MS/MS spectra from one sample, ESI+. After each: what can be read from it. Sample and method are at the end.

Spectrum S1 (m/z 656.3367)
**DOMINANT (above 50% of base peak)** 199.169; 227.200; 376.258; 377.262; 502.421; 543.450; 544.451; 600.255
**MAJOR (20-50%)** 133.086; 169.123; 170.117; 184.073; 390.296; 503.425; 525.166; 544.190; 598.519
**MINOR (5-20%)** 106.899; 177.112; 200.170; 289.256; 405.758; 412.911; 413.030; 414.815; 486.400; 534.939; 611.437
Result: Fragments with one fitting formula: 169.123 C10H17O2+, 133.086 C6H13O3+. Retention time: 24.0 min.

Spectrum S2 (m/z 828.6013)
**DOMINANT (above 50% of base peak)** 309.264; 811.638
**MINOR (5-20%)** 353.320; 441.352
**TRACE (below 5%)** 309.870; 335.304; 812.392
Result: Ion formula C42H86NO14+; adduct and structure open. This scan alone may not settle the call. Some main peaks are unassigned, so the spectrum may be mixed. Retention time: 23.5 min.

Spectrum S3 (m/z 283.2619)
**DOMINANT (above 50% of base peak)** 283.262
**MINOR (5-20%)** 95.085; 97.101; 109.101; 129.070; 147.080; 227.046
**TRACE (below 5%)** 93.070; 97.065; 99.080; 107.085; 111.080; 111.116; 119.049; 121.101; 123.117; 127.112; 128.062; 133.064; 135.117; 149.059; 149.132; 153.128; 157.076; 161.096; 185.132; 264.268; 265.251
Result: C18H35O2+; most likely C18H34O2 as [M+H]+. No structure assigned. (p = 0.72). Retention time: 23.4 min.
Fragment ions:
93.070: C7H9+
95.085: C7H11+
97.065: C6H9O+
97.101: C7H13+
99.080: C6H11O+
107.085: C8H11+
109.101: C8H13+
111.080: C7H11O+
111.116: C8H15+
121.101: C9H13+
123.117: C9H15+
127.112: C8H15O+
135.117: C10H15+
149.132: C11H17+
153.128: C10H17O+
265.251: C18H33O+
283.262: C18H35O2+ precursor

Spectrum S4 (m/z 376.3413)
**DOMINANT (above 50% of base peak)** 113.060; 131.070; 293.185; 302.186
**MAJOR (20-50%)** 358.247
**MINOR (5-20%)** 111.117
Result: Tentative composition C21H46NO4+. (p = 0.66). Retention time: 23.9 min.
Possible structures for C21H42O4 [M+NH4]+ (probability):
2-methyl-6-[(2R)-pentadecan-2-yl]oxyoxane-3,5-diol, CCCCCCCCCCCCCC(C)OC1OC(C)C(O)CC1O 0.30
none of these 0.70
Fragment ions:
111.117: C8H15+
113.060: C6H9O2+
131.070: C6H11O3+

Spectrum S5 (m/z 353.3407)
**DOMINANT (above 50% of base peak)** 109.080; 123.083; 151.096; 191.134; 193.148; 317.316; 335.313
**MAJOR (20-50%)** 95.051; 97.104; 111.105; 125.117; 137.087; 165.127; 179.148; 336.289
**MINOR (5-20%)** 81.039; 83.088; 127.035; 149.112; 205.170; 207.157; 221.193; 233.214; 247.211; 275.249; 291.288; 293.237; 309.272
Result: Ion formula C23H45O2+; adduct and structure open. This scan alone may not settle the call. Some main peaks are unassigned, so the spectrum may be mixed. Retention time: 23.6 min.

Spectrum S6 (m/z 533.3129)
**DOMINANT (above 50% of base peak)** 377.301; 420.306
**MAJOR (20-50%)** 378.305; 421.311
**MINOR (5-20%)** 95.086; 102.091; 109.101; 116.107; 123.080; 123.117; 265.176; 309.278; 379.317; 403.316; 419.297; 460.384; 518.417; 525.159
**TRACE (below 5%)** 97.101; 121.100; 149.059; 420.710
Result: Fragments with one fitting formula: 123.117 C9H15+, 109.101 C8H13+, 95.086 C7H11+. Retention time: 23.5 min.

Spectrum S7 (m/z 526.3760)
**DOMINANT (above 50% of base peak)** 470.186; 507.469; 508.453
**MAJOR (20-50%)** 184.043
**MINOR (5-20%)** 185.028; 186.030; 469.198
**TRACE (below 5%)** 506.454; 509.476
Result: Tentative composition C26H55NO7P+. The selected precursor is its M+2 isotope peak. Retention time: 23.7 min.

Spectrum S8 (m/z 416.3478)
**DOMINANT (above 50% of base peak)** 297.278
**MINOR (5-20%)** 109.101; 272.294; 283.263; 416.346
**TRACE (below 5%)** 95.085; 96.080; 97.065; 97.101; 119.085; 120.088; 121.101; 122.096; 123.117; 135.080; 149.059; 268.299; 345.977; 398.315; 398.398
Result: Fragments with one fitting formula: 109.101 C8H13+. Candidate ion formulas, none certain: C22H46N3O4+ (score 0.13, explains 89%). Retention time: 23.6 min.

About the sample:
Sample origin: Homo sapiens
Mass spectrometer: LTQ Orbitrap Velos
Material: primary lung fibroblasts
Treatment: mock infection (control)
Time: 48 h
Method: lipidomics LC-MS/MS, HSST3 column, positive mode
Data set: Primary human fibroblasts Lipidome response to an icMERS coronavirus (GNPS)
